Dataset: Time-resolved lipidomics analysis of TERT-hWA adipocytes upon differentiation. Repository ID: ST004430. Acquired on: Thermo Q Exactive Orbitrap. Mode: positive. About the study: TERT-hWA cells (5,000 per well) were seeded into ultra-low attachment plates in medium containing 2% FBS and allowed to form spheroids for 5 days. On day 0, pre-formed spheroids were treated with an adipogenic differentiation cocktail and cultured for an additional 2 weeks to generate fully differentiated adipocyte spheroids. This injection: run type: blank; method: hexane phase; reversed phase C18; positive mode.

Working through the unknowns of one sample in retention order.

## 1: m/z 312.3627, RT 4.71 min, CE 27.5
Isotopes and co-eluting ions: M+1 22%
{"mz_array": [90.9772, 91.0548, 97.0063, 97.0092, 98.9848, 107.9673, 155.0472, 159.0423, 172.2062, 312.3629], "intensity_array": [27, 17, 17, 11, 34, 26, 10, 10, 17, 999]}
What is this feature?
Small ions: 172.2062 C11H26N+, 91.0548 C7H7+. Commonly read as 91.0548 (benzyl or tropylium), though other structures fit.

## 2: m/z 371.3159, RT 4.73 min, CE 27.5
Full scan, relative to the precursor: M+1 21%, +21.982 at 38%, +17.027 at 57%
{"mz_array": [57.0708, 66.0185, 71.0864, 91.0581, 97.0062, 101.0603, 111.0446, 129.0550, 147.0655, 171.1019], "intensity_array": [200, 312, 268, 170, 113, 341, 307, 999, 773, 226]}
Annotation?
Likely Di(2-ethylhexyl) adipate, CCCCC(CC)COC(=O)CCCCC(=O)OCC(CC)CCCC (C22H42O4, [M+H]+). Class: Fatty Acyls.
Candidates for C22H42O4 [M+H]+, with the chance of each: Di(2-ethylhexyl) adipate, CCCCC(CC)COC(=O)CCCCC(=O)OCC(CC)CCCC (0.86); something else (0.14)
Annotated peaks: 57.0708 C4H9+ (piece *CCCC); 71.0864 C5H11+; 101.0603 C5H9O2+; 111.0446 C6H7O2+; 129.0550 C6H9O3+; 147.0655 C6H11O4+; 171.1019 C9H15O3+

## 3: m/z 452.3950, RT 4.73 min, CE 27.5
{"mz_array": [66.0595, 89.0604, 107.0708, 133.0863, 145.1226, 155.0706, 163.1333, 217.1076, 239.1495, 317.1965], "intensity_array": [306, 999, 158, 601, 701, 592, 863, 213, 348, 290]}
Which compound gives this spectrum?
Ion C24H54NO6+, likely [M+NH4]+ of C24H50O6; structure open. The spectrum may be mixed.
Candidates for C24H50O6 [M+NH4]+, with the chance of each: CCCCCCCCCCCCCCOCCOCCOCCOCCOCCO (0.19); CCCCCCCCCCOCCOCCOCCOCCOCCOCCCC (0.09); something else (0.72)
Annotated peaks: 107.0708 C4H11O3+; 145.1226 C8H17O2+; 155.0706 C8H11O3+; 163.1333 C8H19O3+; 239.1495 C10H23O6+

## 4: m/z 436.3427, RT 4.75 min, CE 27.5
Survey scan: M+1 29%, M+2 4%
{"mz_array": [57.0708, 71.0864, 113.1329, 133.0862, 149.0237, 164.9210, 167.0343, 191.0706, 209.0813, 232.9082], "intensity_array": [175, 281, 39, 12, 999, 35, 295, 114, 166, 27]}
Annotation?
Ion C26H46NO4+, likely [M+NH4]+ of C26H42O4; structure open. Class: Benzene and substituted derivatives.
Candidates for C26H42O4 [M+NH4]+, with the chance of each: Dinonyl phthalate, CCCCCCCCCOC(=O)c1ccccc1C(=O)OCCCCCCCCC (0.11); Octyl decyl phthalate, CCCCCCCCCCOC(=O)c1ccccc1C(=O)OCCCCCCCC (0.05); 1-O-heptyl 2-O-undecyl benzene-1,2-dicarboxylate, CCCCCCCCCCCOC(=O)c1ccccc1C(=O)OCCCCCCC (0.04); bis(2-ethylheptyl) benzene-1,2-dicarboxylate, CCCCCC(CC)COC(=O)c1ccccc1C(=O)OCC(CC)CCCCC (0.03); something else (0.77)
Annotated peaks: 57.0708 C4H9+; 71.0864 C5H11+; 149.0237 C8H5O3+; 167.0343 C8H7O4+; 191.0706 C11H11O3+; 209.0813 C11H13O4+

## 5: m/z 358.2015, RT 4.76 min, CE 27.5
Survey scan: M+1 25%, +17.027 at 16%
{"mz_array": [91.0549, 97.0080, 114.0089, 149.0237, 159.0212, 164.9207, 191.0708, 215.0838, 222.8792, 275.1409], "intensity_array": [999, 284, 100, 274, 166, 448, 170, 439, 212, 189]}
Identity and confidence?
Best ion formula, uncertain: C21H28NO4+. This spectrum alone may not be enough to confirm it.

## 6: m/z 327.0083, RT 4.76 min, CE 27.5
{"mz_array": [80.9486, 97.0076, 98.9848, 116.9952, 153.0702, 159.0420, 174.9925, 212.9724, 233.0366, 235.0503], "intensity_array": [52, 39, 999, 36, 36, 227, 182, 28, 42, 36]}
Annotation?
Best ion formula, uncertain: C9H19Cl3O4P+. The spectrum may be mixed.

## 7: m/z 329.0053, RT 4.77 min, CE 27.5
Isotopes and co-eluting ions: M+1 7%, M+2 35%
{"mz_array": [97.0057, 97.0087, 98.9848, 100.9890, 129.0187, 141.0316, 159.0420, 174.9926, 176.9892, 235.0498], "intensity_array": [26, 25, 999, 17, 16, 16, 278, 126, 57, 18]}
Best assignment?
Best ion formula, uncertain: C9H19Cl3O4P+. The selected precursor is its M+2 isotope peak.

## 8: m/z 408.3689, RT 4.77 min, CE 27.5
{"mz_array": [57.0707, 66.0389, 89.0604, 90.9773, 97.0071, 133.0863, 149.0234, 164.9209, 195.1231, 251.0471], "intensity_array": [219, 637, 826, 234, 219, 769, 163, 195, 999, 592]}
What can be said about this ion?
Best ion formula, uncertain: C22H50NO5+. The spectrum may be mixed.
Candidates for C22H46O5 [M+NH4]+, with the chance of each: 2-[2-[2-(2-tetradecoxyethoxy)ethoxy]ethoxy]ethanol, CCCCCCCCCCCCCCOCCOCCOCCOCCO (0.38); something else (0.62)
Annotated peaks: 57.0707 C4H9+; 195.1231 C8H19O5+

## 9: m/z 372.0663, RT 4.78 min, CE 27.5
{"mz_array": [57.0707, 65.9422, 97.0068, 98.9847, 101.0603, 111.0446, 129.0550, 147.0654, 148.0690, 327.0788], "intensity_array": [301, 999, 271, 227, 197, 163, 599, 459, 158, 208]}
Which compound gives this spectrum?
Small ions: 147.0654 C6H11O4+, 129.0550 C6H9O3+, 111.0446 C6H7O2+, 101.0603 C5H9O2+. The spectrum may be mixed.

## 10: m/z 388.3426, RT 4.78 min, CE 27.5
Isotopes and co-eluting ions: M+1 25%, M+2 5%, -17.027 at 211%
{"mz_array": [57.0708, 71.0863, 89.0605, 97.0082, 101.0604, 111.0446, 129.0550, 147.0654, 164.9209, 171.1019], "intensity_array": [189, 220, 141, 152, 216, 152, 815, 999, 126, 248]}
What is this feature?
Likely Di(2-ethylhexyl) adipate, CCCCC(CC)COC(=O)CCCCC(=O)OCC(CC)CCCC (C22H42O4, [M+NH4]+). Class: Fatty Acyls.
Candidates for C22H42O4 [M+NH4]+, with the chance of each: Di(2-ethylhexyl) adipate, CCCCC(CC)COC(=O)CCCCC(=O)OCC(CC)CCCC (0.88); something else (0.12)
Annotated peaks: 57.0708 C4H9+ (piece *CCCC); 71.0863 C5H11+; 101.0604 C5H9O2+; 111.0446 C6H7O2+; 129.0550 C6H9O3+; 147.0654 C6H11O4+; 171.1019 C9H15O3+

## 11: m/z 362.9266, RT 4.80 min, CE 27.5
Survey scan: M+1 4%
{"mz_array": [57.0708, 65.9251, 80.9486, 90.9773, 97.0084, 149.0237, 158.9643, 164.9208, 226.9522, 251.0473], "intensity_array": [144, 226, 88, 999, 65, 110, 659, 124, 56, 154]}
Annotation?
Reads as salt cluster ion (C5H5O10Na6+).

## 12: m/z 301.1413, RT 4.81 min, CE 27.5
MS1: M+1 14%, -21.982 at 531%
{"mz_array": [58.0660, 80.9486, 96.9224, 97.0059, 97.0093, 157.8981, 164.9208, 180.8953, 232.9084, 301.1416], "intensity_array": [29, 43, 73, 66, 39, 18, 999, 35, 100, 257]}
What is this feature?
Ion formula C16H22NaO4+; adduct and structure open. This ion alone may not settle the call. Some main peaks are unassigned, so the spectrum may be mixed.

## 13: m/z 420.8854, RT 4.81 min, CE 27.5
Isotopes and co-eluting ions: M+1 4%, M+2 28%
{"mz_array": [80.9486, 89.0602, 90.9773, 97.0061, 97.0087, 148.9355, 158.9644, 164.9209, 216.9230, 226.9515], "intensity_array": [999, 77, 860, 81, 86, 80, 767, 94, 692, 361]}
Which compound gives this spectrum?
Likely inorganic or metal-containing ion.

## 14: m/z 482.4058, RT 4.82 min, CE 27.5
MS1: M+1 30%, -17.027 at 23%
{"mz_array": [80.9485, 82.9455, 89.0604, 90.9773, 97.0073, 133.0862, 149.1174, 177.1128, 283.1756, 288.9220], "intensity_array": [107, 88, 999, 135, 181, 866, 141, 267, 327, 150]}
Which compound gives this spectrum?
Ion C25H56NO7+, likely [M+NH4]+ of C25H52O7; structure open. Class: Organooxygen compounds.
Candidates for C25H52O7 [M+NH4]+, with the chance of each: CCCCCCCCCCCCCOCCOCCOCCOCCOCCOCCO (0.27); CCCCCCCCCCCC(C)OCCOCCOCCOCCOCCOCCO (in silico) (0.08); something else (0.65)
Annotated peaks: 149.1174 C7H17O3+; 283.1756 C12H27O7+ (C13H29N lost)

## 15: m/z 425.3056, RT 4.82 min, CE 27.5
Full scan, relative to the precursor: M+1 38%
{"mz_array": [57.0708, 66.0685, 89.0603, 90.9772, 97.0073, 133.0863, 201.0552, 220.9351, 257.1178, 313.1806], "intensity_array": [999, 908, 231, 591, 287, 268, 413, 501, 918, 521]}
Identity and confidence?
Ion C28H41O3+, likely [M+H]+ of C28H40O3; structure open.
Annotated peaks: 57.0708 C4H9+; 201.0552 C12H9O3+; 257.1178 C16H17O3+ (C12H24 lost); 313.1806 C20H25O3+ (C8H16 lost)

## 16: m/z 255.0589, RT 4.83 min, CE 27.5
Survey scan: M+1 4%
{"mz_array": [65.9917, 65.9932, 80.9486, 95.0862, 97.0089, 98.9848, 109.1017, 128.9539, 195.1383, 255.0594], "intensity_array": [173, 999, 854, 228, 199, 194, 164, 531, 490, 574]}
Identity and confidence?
Unknown.

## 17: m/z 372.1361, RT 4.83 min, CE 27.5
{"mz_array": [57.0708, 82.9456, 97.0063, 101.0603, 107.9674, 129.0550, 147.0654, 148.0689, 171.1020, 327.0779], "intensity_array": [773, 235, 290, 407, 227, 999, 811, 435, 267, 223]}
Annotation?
Small ions: 171.1020 C9H15O3+, 147.0654 C6H11O4+, 129.0550 C6H9O3+, 101.0603 C5H9O2+. The spectrum may be mixed.

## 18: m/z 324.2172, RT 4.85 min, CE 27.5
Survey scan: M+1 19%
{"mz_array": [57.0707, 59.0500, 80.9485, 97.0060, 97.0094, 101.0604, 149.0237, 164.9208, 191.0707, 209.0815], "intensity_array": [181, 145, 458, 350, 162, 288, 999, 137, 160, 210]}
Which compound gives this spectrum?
Best ion formula, uncertain: C18H30NO4+. Class: Benzene and substituted derivatives.
Candidates for C18H26O4 [M+NH4]+, with the chance of each: 4-O-heptyl 1-O-propyl benzene-1,4-dicarboxylate, CCCCCCCOC(=O)c1ccc(C(=O)OCCC)cc1 (0.07); CCCOC(=O)c1ccccc1C(=O)OC(C(C)C)C(C)C (0.04); something else (0.89)
Annotated peaks: 57.0707 C4H9+; 59.0500 C3H7O+; 101.0604 C5H9O2+; 149.0237 C8H5O3+ (C10H25NO lost); 209.0815 C11H13O4+ (C7H17N lost)

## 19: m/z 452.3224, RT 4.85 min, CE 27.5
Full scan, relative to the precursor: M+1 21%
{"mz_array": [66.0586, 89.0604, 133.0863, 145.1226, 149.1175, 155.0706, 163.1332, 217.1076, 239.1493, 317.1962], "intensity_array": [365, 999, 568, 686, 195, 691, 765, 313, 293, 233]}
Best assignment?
Likely Bis[2-(2-butoxyethoxy)ethyl] hexandioate, CCCCOCCOCCOC(=O)CCCCC(=O)OCCOCCOCCCC (C22H42O8, [M+NH4]+).
Candidates for C22H42O8 [M+NH4]+, with the chance of each: Bis[2-(2-butoxyethoxy)ethyl] hexandioate, CCCCOCCOCCOC(=O)CCCCC(=O)OCCOCCOCCCC (0.71); something else (0.29)
Annotated peaks: 89.0604 C4H9O2+; 133.0863 C6H13O3+; 145.1226 C8H17O2+ (piece *CCOCCOCCCC); 149.1175 C7H17O3+; 155.0706 C8H11O3+; 163.1332 C8H19O3+ (piece *OCCOCCOCCCC); 217.1076 C10H17O5+; 239.1493 C10H23O6+

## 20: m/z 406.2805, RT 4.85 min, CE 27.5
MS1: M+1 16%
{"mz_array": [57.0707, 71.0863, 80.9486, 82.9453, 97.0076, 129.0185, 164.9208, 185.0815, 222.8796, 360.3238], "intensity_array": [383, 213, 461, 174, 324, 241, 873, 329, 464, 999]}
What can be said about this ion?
Best ion formula, uncertain: C20H40NO7+. This spectrum alone may not be enough to confirm it. Some main peaks are unassigned, so the spectrum may be mixed.

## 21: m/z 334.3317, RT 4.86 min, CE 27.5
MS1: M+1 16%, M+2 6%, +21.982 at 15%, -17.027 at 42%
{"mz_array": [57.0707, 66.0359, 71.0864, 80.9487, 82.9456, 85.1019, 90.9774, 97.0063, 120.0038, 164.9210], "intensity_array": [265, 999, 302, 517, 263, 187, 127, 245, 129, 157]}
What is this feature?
Ion formula C19H44NO3+; adduct and structure open. This ion alone may not settle the call. Some main peaks are unassigned, so the spectrum may be mixed.

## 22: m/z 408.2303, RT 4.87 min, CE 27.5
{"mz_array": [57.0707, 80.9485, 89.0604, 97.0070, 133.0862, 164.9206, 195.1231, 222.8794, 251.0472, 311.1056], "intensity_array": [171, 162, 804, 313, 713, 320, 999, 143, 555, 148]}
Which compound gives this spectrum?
Small ions: 133.0862 C6H13O3+, 89.0604 C4H9O2+. Commonly read as 133.0862 (polyethylene glycol unit), 89.0604 (polyethylene glycol unit), though other structures fit. The spectrum may be mixed.

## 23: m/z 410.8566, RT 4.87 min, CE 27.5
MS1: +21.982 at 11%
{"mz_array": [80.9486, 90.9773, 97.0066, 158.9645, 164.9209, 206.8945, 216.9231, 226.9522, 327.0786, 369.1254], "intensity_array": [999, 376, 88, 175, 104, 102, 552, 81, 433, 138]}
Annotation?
Reads as salt cluster ion (C4H4O8Cl2Na7+).

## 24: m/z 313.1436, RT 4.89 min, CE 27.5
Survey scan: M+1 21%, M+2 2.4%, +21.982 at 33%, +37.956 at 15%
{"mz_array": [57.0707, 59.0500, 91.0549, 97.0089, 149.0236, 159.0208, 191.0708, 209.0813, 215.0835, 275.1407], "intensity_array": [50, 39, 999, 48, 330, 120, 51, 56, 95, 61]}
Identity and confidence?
Likely Benzyl butyl phthalate, CCCCOC(=O)c1ccccc1C(=O)OCc1ccccc1 or a close isomer (C19H20O4, [M+H]+). Class: Benzene and substituted derivatives.
Candidates for C19H20O4 [M+H]+, with the chance of each: Benzyl butyl phthalate, CCCCOC(=O)c1ccccc1C(=O)OCc1ccccc1 (0.83); something else (0.17)
Annotated peaks: 57.0707 C4H9+; 91.0549 C7H7+; 149.0236 C8H5O3+ (C11H16O lost); 191.0708 C11H11O3+ (C8H10O lost); 209.0813 C11H13O4+ (C8H8 lost)

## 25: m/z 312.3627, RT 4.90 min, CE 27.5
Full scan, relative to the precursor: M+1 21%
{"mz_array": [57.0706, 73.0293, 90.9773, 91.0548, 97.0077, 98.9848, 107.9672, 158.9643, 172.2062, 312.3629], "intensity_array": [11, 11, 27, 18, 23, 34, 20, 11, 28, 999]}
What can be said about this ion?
Small ions: 172.2062 C11H26N+, 91.0548 C7H7+. Commonly read as 91.0548 (benzyl or tropylium), though other structures fit.

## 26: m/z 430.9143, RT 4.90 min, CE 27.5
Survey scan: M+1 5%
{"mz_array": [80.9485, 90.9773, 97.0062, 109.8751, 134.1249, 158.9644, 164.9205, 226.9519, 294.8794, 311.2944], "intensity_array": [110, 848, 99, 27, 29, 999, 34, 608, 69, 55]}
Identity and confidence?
Reads as salt cluster ion (C6H6O12Na7+).

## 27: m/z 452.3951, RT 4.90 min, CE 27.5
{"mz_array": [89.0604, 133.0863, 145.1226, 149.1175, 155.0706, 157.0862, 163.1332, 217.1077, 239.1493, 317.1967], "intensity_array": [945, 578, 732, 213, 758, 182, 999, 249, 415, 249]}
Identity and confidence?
Ion C24H54NO6+, likely [M+NH4]+ of C24H50O6; structure open. The spectrum may be mixed.
Candidates for C24H50O6 [M+NH4]+, with the chance of each: CCCCCCCCCCCCCCOCCOCCOCCOCCOCCO (0.19); CCCCCCCCCCOCCOCCOCCOCCOCCOCCCC (0.09); something else (0.72)
Annotated peaks: 145.1226 C8H17O2+; 149.1175 C7H17O3+; 155.0706 C8H11O3+; 157.0862 C8H13O3+; 163.1332 C8H19O3+; 239.1493 C10H23O6+

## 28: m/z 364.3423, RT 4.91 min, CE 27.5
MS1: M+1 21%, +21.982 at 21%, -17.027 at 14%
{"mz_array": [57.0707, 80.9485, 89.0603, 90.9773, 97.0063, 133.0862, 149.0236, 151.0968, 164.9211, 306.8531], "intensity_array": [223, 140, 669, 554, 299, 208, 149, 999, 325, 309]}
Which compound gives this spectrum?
Tentatively 2-[2-(2-tetradecoxyethoxy)ethoxy]ethanol, CCCCCCCCCCCCCCOCCOCCOCCO or a related isomer (C20H42O4, [M+NH4]+).
Candidates for C20H42O4 [M+NH4]+, with the chance of each: 2-[2-(2-tetradecoxyethoxy)ethoxy]ethanol, CCCCCCCCCCCCCCOCCOCCOCCO (0.59); something else (0.41)
Annotated peaks: 57.0707 C4H9+; 151.0968 C6H15O4+

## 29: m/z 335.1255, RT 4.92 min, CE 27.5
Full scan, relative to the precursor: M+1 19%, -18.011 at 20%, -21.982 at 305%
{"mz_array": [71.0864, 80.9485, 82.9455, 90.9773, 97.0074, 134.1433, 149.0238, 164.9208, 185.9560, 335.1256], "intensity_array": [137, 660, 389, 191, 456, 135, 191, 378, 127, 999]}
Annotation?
Ion formula C19H20NaO4+; adduct and structure open. This ion alone may not settle the call. Some main peaks are unassigned, so the spectrum may be mixed.

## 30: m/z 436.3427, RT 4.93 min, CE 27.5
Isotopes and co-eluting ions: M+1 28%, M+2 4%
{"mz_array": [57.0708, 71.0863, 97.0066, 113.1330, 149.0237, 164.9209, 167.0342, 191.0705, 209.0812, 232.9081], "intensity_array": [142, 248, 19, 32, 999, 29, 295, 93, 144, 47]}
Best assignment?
Tentatively Diisononyl phthalate, CC(C)CCCCCCOC(=O)c1ccccc1C(=O)OCCCCCCC(C)C or a related isomer (C26H42O4, [M+NH4]+). Class: Benzene and substituted derivatives.
Candidates for C26H42O4 [M+NH4]+, with the chance of each: Diisononyl phthalate, CC(C)CCCCCCOC(=O)c1ccccc1C(=O)OCCCCCCC(C)C (0.27); 3-O-pentadecyl 1-O-propyl benzene-1,3-dicarboxylate, CCCCCCCCCCCCCCCOC(=O)c1cccc(C(=O)OCCC)c1 (0.03); Dinonyl phthalate, CCCCCCCCCOC(=O)c1ccccc1C(=O)OCCCCCCCCC (0.03); Octyl decyl phthalate, CCCCCCCCCCOC(=O)c1ccccc1C(=O)OCCCCCCCC (0.03); something else (0.64)
Annotated peaks: 57.0708 C4H9+; 71.0863 C5H11+; 149.0237 C8H5O3+; 167.0342 C8H7O4+; 191.0705 C11H11O3+; 209.0812 C11H13O4+
